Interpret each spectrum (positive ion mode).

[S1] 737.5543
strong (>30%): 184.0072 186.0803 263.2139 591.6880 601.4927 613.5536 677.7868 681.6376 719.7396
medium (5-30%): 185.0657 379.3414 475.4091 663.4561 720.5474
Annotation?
Best ion formula, uncertain: C42H78N2O6P+. A better scan would help confirm this. tR 62.2 min.

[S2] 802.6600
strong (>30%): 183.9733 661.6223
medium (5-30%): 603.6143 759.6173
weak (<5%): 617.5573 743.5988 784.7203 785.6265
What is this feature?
Best ion formula, uncertain: C46H93NO7P+. A better scan would help confirm this. Much of the strong signal is not assigned to this ion. tR 62.2 min.

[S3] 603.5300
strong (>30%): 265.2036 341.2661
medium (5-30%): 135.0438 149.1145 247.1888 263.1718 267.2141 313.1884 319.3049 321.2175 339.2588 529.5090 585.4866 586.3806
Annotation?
Best ion formula, uncertain: C39H71O4+. tR 62.4 min.

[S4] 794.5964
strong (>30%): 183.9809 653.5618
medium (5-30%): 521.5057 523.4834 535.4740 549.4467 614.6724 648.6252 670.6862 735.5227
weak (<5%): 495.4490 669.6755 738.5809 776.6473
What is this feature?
Best ion formula, uncertain: C46H85NO7P+. A better scan would help confirm this. tR 62.4 min.

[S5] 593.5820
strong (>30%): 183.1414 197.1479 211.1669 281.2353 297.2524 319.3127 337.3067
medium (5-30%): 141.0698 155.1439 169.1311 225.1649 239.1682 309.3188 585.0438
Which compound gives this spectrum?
Best ion formula, uncertain: C39H77O3+. Much of the strong signal is not assigned to this ion. tR 62.6 min.

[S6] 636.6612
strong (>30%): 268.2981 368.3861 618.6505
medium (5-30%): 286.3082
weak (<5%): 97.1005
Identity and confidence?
[M+H]+ of C42H85NO2; a weak lead is N-[(2S,3R)-3-hydroxyoctadecan-2-yl]tetracosanamide, CCCCCCCCCCCCCCCCCCCCCCCC(=O)NC(C)C(O)CCCCCCCCCCCCCCC or something close to it. (p = 0.53). tR 62.6 min.
Possible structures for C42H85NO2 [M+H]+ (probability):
- N-[(2S,3R)-3-hydroxyoctadecan-2-yl]tetracosanamide, CCCCCCCCCCCCCCCCCCCCCCCC(=O)NC(C)C(O)CCCCCCCCCCCCCCC: 0.53
- N-(1-hydroxyoctadecan-2-yl)tetracosanamide, CCCCCCCCCCCCCCCCCCCCCCCC(=O)NC(CO)CCCCCCCCCCCCCCCC: 0.05
- something else: 0.42
Assigned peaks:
- 268.2981: C18H38N+
- 286.3082: C18H40NO+
- 368.3861: C24H50NO+
- 618.6505: C42H84NO+ (loss of H2O)

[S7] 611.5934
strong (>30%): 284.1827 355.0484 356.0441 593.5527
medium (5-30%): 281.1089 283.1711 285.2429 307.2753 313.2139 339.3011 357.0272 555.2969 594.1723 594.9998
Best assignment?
Best ion formula, uncertain: C39H79O4+. A better scan would help confirm this. Much of the strong signal is not assigned to this ion. tR 62.6 min.

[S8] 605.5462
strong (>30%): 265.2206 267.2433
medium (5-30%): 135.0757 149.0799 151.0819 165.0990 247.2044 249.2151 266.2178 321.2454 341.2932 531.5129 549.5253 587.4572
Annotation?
Best ion formula, uncertain: C39H73O4+. tR 62.7 min.

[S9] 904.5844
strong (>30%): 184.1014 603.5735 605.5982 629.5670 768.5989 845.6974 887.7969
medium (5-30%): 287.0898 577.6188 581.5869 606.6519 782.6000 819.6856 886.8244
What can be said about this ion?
Best ion formula, uncertain: C47H87NO13P+. tR 62.7 min.

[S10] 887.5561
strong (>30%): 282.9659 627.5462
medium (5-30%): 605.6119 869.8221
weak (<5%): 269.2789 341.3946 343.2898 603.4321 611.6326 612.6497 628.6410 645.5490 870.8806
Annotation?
Likely formula C45H85O13P ([M+Na]+, ion C45H85NaO13P+). Likely class: Glycerophospholipids. A better scan would help confirm this. (p = 0.93). tR 62.8 min.

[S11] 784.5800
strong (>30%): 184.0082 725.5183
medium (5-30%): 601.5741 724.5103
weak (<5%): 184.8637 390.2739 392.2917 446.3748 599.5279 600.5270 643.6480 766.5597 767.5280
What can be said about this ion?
Best ion formula, uncertain: C44H83NO8P+. A better scan would help confirm this. tR 63.0 min.

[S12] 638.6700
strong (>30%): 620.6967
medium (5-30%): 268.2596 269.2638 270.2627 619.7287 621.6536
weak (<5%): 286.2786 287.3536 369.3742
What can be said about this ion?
Reads as inorganic or metal-containing ion. (p = 0.80). tR 63.1 min.

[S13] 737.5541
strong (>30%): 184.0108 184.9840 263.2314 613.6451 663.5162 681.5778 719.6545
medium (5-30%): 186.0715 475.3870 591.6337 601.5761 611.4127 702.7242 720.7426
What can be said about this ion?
Best ion formula, uncertain: C42H78N2O6P+. A better scan would help confirm this. tR 63.3 min.

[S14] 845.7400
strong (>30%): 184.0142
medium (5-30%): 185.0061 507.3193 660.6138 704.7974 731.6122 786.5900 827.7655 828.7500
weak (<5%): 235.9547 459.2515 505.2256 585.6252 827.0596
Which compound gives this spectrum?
A weak lead: SM 44:0;O2, C49H101N2O6P, [M+H]+. (p = 0.58). tR 63.3 min.
Assigned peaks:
- 184.0142: C7H7NO3P+

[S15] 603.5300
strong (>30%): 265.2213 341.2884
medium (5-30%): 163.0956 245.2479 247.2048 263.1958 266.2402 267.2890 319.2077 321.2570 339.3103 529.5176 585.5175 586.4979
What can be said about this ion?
Best ion formula, uncertain: C39H71O4+. tR 63.5 min.

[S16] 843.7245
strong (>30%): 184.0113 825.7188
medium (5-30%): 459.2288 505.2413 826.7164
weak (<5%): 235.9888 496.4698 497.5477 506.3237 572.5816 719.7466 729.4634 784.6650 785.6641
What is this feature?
A weak lead: SM 44:1;O2, C49H99N2O6P, [M+H]+. A better scan would help confirm this. (p = 0.66). tR 63.7 min.
Assigned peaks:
- 496.4698: C31H62NO3+
- 825.7188: C49H98N2O5P+ (loss of H2O)

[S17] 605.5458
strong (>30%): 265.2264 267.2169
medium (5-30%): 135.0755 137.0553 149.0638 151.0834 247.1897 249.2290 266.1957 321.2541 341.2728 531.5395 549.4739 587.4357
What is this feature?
Composition C39H73O4+; not identified further. A better scan would help confirm this. tR 63.8 min.

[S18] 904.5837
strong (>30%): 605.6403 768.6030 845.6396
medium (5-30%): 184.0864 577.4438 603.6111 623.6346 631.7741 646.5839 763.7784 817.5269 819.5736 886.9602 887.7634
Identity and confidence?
Best ion formula, uncertain: C47H87NO13P+. tR 63.8 min.

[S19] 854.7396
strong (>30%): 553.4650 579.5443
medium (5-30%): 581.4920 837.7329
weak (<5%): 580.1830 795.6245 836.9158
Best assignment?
Composition C51H100NO8+; not identified further. A better scan would help confirm this. tR 63.9 min.

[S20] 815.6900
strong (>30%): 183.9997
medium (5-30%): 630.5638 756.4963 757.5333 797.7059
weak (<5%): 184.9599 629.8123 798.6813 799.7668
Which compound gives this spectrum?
Probably SM 42:1;O2, C47H95N2O6P, as [M+H]+. (p = 0.78). tR 63.9 min.
Assigned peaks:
- 183.9997: C3H7NO6P+

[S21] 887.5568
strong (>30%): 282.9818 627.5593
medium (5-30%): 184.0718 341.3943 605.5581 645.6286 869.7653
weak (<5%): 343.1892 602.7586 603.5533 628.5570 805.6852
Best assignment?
Probably PI 38:4, C47H83O13P, as [M+H]+. A better scan would help confirm this. (p = 0.71). tR 64.2 min.
Assigned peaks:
- 605.5581: C36H78O4P+

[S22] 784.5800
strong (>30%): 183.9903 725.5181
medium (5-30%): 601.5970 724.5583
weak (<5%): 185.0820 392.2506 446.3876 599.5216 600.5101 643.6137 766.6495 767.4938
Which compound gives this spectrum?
Best ion formula, uncertain: C44H83NO8P+. Likely class: Glycerophospholipids. (p = 0.72). tR 64.2 min.
Assigned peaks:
- 183.9903: C7H5O4P+•
- 724.5583: C42H79NO6P+ (loss of C2H4O2)

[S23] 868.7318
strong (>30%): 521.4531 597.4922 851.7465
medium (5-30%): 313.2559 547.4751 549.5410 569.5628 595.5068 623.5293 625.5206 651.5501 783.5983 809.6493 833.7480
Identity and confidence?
Composition C55H98NO6+; not identified further. tR 64.4 min.

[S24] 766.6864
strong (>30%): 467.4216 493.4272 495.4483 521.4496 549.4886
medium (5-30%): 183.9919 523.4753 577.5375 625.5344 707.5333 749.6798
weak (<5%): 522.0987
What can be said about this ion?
Composition C47H92NO6+; not identified further. tR 64.4 min.

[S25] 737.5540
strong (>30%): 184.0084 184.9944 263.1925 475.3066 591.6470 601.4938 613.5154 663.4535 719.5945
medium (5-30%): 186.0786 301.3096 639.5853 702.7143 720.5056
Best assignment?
Best ion formula, uncertain: C42H78N2O6P+. A better scan would help confirm this. tR 64.5 min.

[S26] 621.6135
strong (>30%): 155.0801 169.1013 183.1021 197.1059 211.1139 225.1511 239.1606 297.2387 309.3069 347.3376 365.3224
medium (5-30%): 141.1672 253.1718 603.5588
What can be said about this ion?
Best ion formula, uncertain: C41H81O3+. A better scan would help confirm this. Much of the strong signal is not assigned to this ion. tR 64.5 min.

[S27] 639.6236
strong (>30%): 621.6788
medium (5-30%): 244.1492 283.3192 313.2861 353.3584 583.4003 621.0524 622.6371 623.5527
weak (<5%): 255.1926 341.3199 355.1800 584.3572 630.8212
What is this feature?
Best ion formula, uncertain: C41H83O4+. A better scan would help confirm this. Much of the strong signal is not assigned to this ion. tR 64.6 min.

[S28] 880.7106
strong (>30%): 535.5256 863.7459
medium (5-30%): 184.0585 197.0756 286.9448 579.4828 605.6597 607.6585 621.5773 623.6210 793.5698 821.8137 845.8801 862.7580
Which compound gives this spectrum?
Best ion formula, uncertain: C52H99NO7P+. A better scan would help confirm this. tR 64.8 min.

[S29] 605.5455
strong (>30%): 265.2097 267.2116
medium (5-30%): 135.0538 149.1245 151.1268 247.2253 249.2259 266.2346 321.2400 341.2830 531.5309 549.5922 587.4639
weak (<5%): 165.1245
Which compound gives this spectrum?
Composition C39H73O4+; not identified further. A better scan would help confirm this. tR 64.8 min.

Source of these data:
Organism or sample type: Homo sapiens
Instrument: LTQ Orbitrap Velos
Preparation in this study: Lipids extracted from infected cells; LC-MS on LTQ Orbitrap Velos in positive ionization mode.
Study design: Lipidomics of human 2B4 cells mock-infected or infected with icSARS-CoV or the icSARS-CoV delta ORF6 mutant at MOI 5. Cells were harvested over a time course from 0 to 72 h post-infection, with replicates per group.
Strain: 2B4
Dose: MOI 5
Time: 0 h post-infection
Material: cells
Treatment: icSARS-CoV delta ORF6 mutant infection
Method: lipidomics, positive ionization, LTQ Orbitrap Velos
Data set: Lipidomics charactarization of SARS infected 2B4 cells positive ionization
Keywords: proteomics
